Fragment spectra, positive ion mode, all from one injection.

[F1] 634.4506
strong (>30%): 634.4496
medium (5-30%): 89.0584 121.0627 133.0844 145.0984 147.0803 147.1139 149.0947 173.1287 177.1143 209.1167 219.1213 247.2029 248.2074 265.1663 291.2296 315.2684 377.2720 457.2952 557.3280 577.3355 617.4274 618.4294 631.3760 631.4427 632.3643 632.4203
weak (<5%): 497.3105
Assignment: Composition C33H64NO10+; not identified further. A better scan would help confirm this. Elutes at 386 s.

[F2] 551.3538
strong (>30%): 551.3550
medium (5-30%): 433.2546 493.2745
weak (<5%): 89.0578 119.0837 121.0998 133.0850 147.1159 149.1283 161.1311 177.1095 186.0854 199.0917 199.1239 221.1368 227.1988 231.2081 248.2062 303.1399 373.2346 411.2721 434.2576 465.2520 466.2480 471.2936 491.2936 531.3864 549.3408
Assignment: Likely formula C29H52O8 ([M+Na]+, ion C29H52NaO8+). Another ion of the same compound would help confirm this. Elutes at 386 s.
Peaks:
551.3550 C29H52NaO8+ precursor
493.2745 C25H42NaO8+ (C4H10 lost)
433.2546 C23H38NaO6+
373.2346 C21H34NaO4+
303.1399 C12H24NaO7+
227.1988 C14H27O2+
161.1311 C12H17+
147.1159 C11H15+

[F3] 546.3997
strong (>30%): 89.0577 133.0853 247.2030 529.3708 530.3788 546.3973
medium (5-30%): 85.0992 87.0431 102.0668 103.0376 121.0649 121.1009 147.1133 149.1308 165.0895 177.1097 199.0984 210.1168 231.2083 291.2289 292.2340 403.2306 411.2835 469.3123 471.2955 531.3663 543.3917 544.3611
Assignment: Composition C29H56NO8+; not identified further. A better scan would help confirm this. Elutes at 387 s.

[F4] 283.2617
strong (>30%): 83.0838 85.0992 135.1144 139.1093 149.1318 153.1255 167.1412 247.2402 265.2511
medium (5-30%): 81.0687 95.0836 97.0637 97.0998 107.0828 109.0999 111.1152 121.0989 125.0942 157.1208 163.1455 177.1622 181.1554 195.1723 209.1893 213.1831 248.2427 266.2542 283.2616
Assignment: Composition C18H35O2+; not identified further. A better scan would help confirm this. Much of the strong signal is not assigned to this ion. Elutes at 387 s.

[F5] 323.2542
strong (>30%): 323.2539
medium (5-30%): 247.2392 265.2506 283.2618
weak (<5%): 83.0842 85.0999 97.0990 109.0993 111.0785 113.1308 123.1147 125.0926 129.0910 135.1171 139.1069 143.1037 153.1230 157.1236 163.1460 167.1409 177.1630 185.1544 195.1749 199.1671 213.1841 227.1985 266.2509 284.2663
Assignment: Best ion formula, uncertain: C18H36NaO3+. Elutes at 389 s.
Peaks:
323.2539 C18H36NaO3+ precursor
283.2618 C18H35O2+ (HNaO lost)
213.1841 C13H25O2+
195.1749 C13H23O+
185.1544 C11H21O2+
177.1630 C13H21+
167.1409 C9H20NaO+
135.1171 C10H15+
129.0910 C7H13O2+
125.0926 C6H14NaO+
111.0785 C5H12NaO+

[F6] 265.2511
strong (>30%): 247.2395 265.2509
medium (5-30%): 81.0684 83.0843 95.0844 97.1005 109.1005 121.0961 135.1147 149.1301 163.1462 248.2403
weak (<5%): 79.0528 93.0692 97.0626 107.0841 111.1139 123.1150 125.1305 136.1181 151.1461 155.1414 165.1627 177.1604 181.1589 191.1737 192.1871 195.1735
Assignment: Composition C18H33O+; not identified further. A better scan would help confirm this. Elutes at 390 s.

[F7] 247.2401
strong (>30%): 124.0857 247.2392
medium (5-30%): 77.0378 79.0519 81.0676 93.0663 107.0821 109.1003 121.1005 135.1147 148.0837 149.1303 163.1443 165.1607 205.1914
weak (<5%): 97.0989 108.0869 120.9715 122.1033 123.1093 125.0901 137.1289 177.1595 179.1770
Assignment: Small ions: 121.1005 C9H13+, 109.1003 C8H13+, 77.0378 C6H5+. Formula: undetermined. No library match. Elutes at 391 s.

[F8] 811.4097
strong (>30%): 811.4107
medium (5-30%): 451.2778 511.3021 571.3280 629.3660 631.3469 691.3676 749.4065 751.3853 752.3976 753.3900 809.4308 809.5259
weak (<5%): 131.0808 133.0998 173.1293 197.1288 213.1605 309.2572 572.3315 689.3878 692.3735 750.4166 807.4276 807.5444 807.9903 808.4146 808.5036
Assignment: Best ion formula, uncertain: C39H64NaO16+. A better scan would help confirm this. Elutes at 391 s.
Peaks:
811.4107 C39H64NaO16+ precursor
751.3853 C37H60NaO14+ (C2H4O2 lost)
750.4166 C38H63NaO13+•
749.4065 C38H62NaO13+ (CH2O3 lost)
631.3469 C33H52NaO10+
571.3280 C26H51O13+
511.3021 C29H44NaO6+
309.2572 C23H33+

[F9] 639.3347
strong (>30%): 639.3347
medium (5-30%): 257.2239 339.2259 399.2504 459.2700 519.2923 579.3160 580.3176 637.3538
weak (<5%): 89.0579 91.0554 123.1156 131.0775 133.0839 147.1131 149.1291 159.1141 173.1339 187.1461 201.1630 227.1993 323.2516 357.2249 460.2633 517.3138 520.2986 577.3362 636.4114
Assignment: Best ion formula, uncertain: C31H52NaO12+. A better scan would help confirm this. Elutes at 392 s.
Peaks:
639.3347 C31H52NaO12+ precursor
577.3362 C30H50NaO9+ (CH2O3 lost)
459.2700 C25H40NaO6+
399.2504 C23H36NaO4+
227.1993 C14H27O2+
201.1630 C15H21+
123.1156 C9H15+

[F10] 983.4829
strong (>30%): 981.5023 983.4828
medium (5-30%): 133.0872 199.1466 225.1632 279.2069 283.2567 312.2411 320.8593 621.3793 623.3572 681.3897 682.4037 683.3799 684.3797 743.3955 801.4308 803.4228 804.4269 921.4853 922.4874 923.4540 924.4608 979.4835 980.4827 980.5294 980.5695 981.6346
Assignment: Best ion formula, uncertain: C47H76NaO20+. Elutes at 394 s.

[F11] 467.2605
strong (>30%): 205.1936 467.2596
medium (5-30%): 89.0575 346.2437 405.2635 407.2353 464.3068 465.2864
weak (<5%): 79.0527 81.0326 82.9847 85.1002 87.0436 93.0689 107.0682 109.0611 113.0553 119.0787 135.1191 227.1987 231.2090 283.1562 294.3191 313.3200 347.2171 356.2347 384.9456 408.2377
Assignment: Best ion formula, uncertain: C23H40NaO8+. A better scan would help confirm this. Elutes at 395 s.

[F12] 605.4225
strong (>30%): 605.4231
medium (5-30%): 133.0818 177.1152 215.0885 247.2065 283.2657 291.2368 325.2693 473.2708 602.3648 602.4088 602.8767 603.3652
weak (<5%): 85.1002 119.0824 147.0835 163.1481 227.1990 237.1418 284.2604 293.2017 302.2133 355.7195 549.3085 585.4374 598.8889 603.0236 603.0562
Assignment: Best ion formula, uncertain: C30H62NaO10+. A better scan would help confirm this. Elutes at 395 s.

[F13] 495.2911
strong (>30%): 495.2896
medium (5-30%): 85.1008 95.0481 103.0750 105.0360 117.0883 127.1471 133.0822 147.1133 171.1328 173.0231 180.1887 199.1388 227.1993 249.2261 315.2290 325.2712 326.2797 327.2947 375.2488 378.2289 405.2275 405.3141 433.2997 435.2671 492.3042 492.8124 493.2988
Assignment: Best ion formula, uncertain: C25H44NaO8+. A better scan would help confirm this. Elutes at 395 s.

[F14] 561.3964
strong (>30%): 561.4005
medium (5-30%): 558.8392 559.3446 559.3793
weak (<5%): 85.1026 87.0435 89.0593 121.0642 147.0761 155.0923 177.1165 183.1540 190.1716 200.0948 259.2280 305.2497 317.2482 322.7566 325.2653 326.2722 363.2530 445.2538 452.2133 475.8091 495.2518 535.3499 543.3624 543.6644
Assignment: Small ions: 147.0761 C5H11N2O3+, 89.0593 C4H9O2+, 87.0435 C4H7O2+. Often a marker: 89.0593 (polyethylene glycol unit); isomers are possible. Formula: undetermined. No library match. Elutes at 396 s.

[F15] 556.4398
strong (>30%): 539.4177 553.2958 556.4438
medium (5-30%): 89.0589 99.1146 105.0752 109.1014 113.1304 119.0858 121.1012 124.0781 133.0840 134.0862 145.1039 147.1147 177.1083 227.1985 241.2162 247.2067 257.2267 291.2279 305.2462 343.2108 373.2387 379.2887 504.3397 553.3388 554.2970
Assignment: Likely formula C28H58O9 ([M+NH4]+, ion C28H62NO9+). Elutes at 396 s.

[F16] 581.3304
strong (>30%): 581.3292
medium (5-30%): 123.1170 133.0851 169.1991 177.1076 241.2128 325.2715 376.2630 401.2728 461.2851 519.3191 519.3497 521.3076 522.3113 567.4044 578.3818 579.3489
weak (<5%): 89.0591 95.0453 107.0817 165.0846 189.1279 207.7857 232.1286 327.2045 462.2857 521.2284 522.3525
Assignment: Best ion formula, uncertain: C31H49O10+. A better scan would help confirm this. Elutes at 397 s.

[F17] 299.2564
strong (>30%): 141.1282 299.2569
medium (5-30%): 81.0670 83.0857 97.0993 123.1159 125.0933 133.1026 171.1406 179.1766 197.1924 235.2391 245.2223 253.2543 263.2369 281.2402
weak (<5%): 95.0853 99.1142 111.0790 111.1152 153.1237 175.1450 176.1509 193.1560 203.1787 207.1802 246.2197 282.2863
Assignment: Composition C18H35O3+; not identified further. A better scan would help confirm this. Elutes at 397 s.

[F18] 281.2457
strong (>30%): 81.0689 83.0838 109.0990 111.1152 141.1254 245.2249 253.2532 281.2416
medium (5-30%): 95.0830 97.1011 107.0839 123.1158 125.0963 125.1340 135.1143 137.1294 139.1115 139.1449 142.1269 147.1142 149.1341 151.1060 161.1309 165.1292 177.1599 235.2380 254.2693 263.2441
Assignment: Best ion formula, uncertain: C18H33O2+. A better scan would help confirm this. Much of the strong signal is not assigned to this ion. Elutes at 399 s.

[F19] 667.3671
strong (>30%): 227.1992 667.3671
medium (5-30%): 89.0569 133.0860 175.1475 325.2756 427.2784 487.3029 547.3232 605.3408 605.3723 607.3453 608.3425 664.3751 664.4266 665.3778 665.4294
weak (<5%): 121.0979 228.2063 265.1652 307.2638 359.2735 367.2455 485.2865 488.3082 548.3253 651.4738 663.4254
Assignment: Precursor loses C2H4O2 to 607.3453, C6H12O6 to 487.3029. Formula: undetermined. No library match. Elutes at 400 s.

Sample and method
Source: Homo sapiens
Mass spectrometer: maXis
Study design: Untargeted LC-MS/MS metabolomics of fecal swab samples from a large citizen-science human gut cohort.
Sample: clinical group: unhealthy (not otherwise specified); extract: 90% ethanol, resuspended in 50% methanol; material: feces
Data set: AmericanGut3K dataset
Accession: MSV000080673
